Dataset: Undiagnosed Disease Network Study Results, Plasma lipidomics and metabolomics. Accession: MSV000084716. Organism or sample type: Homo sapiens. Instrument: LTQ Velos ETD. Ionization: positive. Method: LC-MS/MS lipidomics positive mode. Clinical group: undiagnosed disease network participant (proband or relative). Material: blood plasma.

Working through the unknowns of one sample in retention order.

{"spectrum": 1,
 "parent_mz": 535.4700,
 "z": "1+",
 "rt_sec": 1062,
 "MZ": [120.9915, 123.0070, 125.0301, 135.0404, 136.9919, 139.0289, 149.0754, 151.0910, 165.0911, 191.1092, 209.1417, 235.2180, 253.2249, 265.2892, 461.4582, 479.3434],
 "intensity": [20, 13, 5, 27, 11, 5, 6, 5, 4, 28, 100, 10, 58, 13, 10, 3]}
Composition C34H63O4+; not identified further. This scan alone may not settle the call. Some main peaks are unassigned, so the spectrum may be mixed.

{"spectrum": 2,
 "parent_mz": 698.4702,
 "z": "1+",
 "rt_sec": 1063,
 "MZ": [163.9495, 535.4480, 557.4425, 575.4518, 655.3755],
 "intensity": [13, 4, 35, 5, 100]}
Composition C36H70NNaO8P+; not identified further. This scan alone may not settle the call. Some main peaks are unassigned, so the spectrum may be mixed.

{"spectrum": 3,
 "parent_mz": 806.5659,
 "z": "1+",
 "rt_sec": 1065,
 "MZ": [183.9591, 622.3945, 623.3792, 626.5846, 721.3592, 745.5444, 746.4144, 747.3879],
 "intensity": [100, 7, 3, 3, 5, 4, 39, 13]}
Tentative composition C46H81NO8P+. This scan alone may not settle the call. Some main peaks are unassigned, so the spectrum may be mixed.

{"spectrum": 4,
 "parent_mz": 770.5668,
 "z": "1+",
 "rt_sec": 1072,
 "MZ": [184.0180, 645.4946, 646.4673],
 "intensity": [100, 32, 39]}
Tentative composition C43H81NO8P+. This scan alone may not settle the call. Some main peaks are unassigned, so the spectrum may be mixed.

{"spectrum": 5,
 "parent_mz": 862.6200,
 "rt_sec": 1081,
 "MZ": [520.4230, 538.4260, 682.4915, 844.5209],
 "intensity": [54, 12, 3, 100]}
Composition C46H88NO13+; not identified further. This scan alone may not settle the call. Some main peaks are unassigned, so the spectrum may be mixed.

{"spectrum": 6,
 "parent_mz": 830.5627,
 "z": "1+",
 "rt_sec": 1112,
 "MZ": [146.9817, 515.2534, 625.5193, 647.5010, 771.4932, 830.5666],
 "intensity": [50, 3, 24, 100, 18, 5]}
Likely formula C46H82NO8P ([M+Na]+, ion C46H82NNaO8P+). Estimated probability 0.78.
Fragment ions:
146.9817: C2H5NaO4P+
625.5193: C41H69O4+
771.4932: C43H73NaO8P+ (loss of C3H9N)
830.5666: precursor

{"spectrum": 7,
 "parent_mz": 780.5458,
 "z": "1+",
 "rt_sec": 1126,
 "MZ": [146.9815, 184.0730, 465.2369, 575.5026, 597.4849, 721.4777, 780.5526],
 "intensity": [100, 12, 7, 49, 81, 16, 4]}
Likely formula C42H80NO8P ([M+Na]+, ion C42H80NNaO8P+). Class: Glycerophospholipids. Estimated probability 0.83.
Fragment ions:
146.9815: C2H5NaO4P+
465.2369: C23H39NaO6P+
721.4777: C39H71NaO8P+ (loss of C3H9N)
780.5526: precursor

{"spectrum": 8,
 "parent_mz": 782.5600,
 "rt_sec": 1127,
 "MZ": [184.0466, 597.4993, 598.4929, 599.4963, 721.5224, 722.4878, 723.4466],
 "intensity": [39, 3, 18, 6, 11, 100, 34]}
Tentative composition C42H82NNaO8P+. This scan alone may not settle the call.

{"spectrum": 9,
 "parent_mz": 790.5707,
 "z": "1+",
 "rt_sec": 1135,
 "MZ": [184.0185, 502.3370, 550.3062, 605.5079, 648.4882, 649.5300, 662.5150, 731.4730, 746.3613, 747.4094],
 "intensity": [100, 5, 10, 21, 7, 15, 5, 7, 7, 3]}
Tentative composition C46H81NO7P+. This scan alone may not settle the call. Some main peaks are unassigned, so the spectrum may be mixed.

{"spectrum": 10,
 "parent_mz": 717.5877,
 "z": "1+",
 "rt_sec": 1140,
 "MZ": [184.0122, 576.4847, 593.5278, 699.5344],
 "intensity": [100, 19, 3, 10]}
Probably SM 35:1;O2, C40H81N2O6P, as [M+H]+. Estimated probability 0.72.

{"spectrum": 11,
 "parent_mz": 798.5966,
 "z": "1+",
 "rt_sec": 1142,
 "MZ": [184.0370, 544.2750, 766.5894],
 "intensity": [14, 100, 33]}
Tentative composition C45H85NO8P+. Some main peaks are unassigned, so the spectrum may be mixed.

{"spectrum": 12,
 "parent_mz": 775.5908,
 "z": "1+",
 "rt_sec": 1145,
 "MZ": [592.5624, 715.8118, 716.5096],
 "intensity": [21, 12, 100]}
Tentative composition C42H84N2O8P+. Another ion of the same compound would help confirm this.

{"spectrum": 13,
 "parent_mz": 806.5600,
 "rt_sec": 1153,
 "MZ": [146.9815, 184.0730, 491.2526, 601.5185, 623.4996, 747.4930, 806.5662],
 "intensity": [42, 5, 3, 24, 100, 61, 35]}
Probably PC 36:3, C44H82NO8P, as [M+Na]+. Estimated probability 0.84.
Fragment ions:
146.9815: C2H5NaO4P+
601.5185: C39H69O4+
747.4930: C41H73NaO8P+ (loss of C3H9N)
806.5662: precursor

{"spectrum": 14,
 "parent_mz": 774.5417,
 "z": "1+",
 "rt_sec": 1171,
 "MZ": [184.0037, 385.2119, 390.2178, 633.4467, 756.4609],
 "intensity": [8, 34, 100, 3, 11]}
A weak lead: PE 40:6, C45H78NO8P, [M+H-H2O]+. Estimated probability 0.67.
Fragment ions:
385.2119: C20H34O5P+
390.2178: C22H33NO3P+

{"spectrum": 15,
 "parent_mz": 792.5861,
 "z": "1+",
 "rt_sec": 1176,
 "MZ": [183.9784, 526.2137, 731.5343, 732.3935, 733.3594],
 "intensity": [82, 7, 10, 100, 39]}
Tentative composition C46H83NO7P+. This scan alone may not settle the call. Some main peaks are unassigned, so the spectrum may be mixed.

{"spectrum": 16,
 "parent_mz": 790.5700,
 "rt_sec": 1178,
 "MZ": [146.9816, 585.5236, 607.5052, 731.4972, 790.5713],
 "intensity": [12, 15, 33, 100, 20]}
Likely formula C44H82NO7P ([M+Na]+, ion C44H82NNaO7P+). Class: Glycerophospholipids. Estimated probability 0.77.
Fragment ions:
146.9816: C2H5NaO4P+
585.5236: C39H69O3+
731.4972: C41H73NaO7P+ (loss of C3H9N)
790.5713: precursor

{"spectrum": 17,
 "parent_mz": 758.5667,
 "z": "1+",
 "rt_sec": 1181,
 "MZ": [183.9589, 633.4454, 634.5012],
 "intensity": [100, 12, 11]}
Composition C42H81NO8P+; not identified further. This scan alone may not settle the call. Some main peaks are unassigned, so the spectrum may be mixed.

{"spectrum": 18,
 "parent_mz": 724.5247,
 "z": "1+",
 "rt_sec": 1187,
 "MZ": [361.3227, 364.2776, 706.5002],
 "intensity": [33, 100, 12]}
Tentative composition C41H75NO7P+. This scan alone may not settle the call.

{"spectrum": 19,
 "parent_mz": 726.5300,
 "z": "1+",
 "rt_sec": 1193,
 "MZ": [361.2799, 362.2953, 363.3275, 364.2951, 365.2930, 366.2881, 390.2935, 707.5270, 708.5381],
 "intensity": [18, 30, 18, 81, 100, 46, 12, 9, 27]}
Tentative composition C41H75NO7P+. What was isolated is the M+2 isotope of that ion. Estimated probability 0.51.
